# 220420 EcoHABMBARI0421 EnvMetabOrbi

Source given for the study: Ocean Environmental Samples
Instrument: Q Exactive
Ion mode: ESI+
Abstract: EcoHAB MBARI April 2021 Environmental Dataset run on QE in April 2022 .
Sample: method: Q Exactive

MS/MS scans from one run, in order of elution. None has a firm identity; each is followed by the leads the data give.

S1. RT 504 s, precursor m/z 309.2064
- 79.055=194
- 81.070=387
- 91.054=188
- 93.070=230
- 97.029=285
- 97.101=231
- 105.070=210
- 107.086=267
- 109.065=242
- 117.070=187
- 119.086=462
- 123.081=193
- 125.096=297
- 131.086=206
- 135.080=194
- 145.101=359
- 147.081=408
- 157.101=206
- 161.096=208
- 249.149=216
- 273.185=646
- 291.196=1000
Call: [M+H]+ of C18H28O4; a weak lead is 16-B1-PhytoP (LMFA02030004), CCC(O)C=CC1=C(CCCCCCCC(=O)O)C(=O)CC1 or something close to it. (p = 0.51).
Peaks:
- 291.196 C18H27O3+ loss of H2O
- 273.185 C18H25O2+ loss of 2 H2O
- 249.149 C15H21O3+ loss of C3H8O
- 161.096 C11H13O+
- 157.101 C12H13+
- 147.081 C10H11O+
- 145.101 C11H13+
- 135.080 C9H11O+
- 131.086 C10H11+
- 125.096 C8H13O+
- 123.081 C8H11O+
- 119.086 C9H11+
- 117.070 C9H9+
- 109.065 C7H9O+
- 107.086 C8H11+
- 105.070 C8H9+
- 97.101 C7H13+
- 97.029 C5H5O2+
- 93.070 C7H9+
- 91.054 C7H7+
- 81.070 C6H9+
- 79.055 C6H7+

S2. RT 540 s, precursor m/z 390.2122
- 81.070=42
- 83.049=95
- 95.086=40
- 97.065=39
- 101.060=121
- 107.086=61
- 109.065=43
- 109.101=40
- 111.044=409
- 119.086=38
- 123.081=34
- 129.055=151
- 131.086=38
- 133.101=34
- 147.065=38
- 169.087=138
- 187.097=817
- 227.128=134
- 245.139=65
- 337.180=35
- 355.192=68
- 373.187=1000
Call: Ion formula C18H32NO8+; adduct and structure open. A better scan would help confirm this. (p = 0.91).
Peaks:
- 373.187 C18H29O8+ loss of NH3
- 245.139 C12H21O5+
- 227.128 C12H19O4+
- 187.097 C9H15O4+
- 169.087 C9H13O3+
- 129.055 C6H9O3+
- 111.044 C6H7O2+
- 109.065 C7H9O+
- 107.086 C8H11+
- 101.060 C5H9O2+
- 83.049 C5H7O+
- 81.070 C6H9+

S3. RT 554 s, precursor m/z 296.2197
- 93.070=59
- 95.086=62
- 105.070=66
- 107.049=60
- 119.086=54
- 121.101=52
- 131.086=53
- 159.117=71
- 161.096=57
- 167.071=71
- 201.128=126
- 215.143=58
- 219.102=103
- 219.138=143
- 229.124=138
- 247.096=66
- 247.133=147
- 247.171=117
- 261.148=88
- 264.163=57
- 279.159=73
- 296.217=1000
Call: By mass alone: 95.086 C7H11+, 93.070 C7H9+.

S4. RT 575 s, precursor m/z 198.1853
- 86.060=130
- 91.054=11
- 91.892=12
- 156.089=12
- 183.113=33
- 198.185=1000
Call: Likely formula C12H23NO ([M+H]+, ion C12H24NO+). (p = 0.90).
Peaks:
- 198.185 precursor
- 91.054 C7H7+
- 86.060 C4H8NO+
Ranked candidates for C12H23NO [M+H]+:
- Azacyclotridecan-2-one, O=C1CCCCCCCCCCCN1: 26%
- not listed: 74%

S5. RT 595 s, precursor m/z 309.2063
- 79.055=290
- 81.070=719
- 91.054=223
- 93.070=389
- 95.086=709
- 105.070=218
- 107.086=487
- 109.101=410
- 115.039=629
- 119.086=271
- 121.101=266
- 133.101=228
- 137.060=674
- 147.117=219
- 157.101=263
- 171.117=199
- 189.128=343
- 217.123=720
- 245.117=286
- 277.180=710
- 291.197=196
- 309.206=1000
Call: Ion formula C18H29O4+; adduct and structure open. (p = 1.00).
Peaks:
- 309.206 precursor
- 277.180 C17H25O3+ loss of CH4O
- 189.128 C13H17O+
- 157.101 C12H13+
- 147.117 C11H15+
- 137.060 C8H9O2+
- 133.101 C10H13+
- 121.101 C9H13+
- 119.086 C9H11+
- 115.039 C5H7O3+
- 109.101 C8H13+
- 107.086 C8H11+
- 105.070 C8H9+
- 95.086 C7H11+
- 93.070 C7H9+
- 91.054 C7H7+
- 81.070 C6H9+
- 79.055 C6H7+

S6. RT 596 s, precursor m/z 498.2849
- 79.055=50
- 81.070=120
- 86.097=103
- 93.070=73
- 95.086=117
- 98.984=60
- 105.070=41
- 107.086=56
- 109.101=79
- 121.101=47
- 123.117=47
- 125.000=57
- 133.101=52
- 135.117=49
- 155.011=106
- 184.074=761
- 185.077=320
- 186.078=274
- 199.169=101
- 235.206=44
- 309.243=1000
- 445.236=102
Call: By mass alone: 133.101 C10H13+, 109.101 C8H13+, 107.086 C8H11+, 95.086 C7H11+, 93.070 C7H9+, 86.097 C5H12N+, 81.070 C6H9+.

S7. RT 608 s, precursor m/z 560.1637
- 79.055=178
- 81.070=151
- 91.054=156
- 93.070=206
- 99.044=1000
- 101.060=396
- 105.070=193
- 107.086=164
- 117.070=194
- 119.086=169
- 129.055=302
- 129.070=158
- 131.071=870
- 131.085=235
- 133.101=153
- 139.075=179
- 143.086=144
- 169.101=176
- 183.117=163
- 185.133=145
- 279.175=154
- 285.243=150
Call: By mass alone: 169.101 C13H13+, 143.086 C11H11+, 139.075 C8H11O2+, 133.101 C10H13+, 131.085 C10H11+, 131.071 C6H11O3+, 129.070 C10H9+, 129.055 C6H9O3+, 119.086 C9H11+, 117.070 C9H9+, 107.086 C8H11+, 105.070 C8H9+, 101.060 C5H9O2+, 99.044 C5H7O2+, 93.070 C7H9+, 91.054 C7H7+, 81.070 C6H9+, 79.055 C6H7+.

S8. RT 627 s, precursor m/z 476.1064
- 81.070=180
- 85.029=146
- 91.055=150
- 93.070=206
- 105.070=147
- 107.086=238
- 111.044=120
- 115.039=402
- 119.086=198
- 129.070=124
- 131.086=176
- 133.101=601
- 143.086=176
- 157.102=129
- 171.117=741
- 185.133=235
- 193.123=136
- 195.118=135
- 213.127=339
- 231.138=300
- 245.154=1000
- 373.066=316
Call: By mass alone: 171.117 C13H15+, 143.086 C11H11+, 133.101 C10H13+, 131.086 C10H11+, 129.070 C10H9+, 119.086 C9H11+, 115.039 C5H7O3+, 111.044 C6H7O2+, 107.086 C8H11+, 105.070 C8H9+, 93.070 C7H9+, 91.055 C7H7+, 85.029 C4H5O2+, 81.070 C6H9+.

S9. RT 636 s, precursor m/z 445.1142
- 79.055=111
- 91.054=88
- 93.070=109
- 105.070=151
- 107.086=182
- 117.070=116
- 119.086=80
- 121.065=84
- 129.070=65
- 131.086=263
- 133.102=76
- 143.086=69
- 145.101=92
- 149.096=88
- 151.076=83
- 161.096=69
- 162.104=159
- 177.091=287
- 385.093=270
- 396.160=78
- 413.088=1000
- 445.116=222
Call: Mass differences fit CH4O to 413.088, C2H4O2 to 385.093. Ranked ion formulas (unconfirmed): C22H21O10+ (90% of fragment height); C23H17N4O6+ (96% of fragment height). Assuming C22H21O10+: assigned ions: 413.088 C21H17O9+, 177.091 C11H13O2+, 161.096 C11H13O+, 151.076 C9H11O2+, 149.096 C10H13O+, 145.101 C11H13+, 143.086 C11H11+, 133.102 C10H13+, 131.086 C10H11+, 129.070 C10H9+, 121.065 C8H9O+, 119.086 C9H11+, 117.070 C9H9+, 107.086 C8H11+, 105.070 C8H9+, 93.070 C7H9+, 91.054 C7H7+, 79.055 C6H7+.

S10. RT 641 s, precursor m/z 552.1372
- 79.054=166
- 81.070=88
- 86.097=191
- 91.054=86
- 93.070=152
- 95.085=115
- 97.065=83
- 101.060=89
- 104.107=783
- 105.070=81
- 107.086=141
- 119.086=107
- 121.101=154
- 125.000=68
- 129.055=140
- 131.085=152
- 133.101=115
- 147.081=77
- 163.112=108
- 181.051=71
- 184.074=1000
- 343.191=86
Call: By mass alone: 163.112 C11H15O+, 133.101 C10H13+, 131.085 C10H11+, 129.055 C6H9O3+, 121.101 C9H13+, 119.086 C9H11+, 107.086 C8H11+, 105.070 C8H9+, 104.107 C5H14NO+, 101.060 C5H9O2+, 97.065 C6H9O+, 95.085 C7H11+, 93.070 C7H9+, 91.054 C7H7+, 86.097 C5H12N+, 81.070 C6H9+, 79.054 C6H7+.
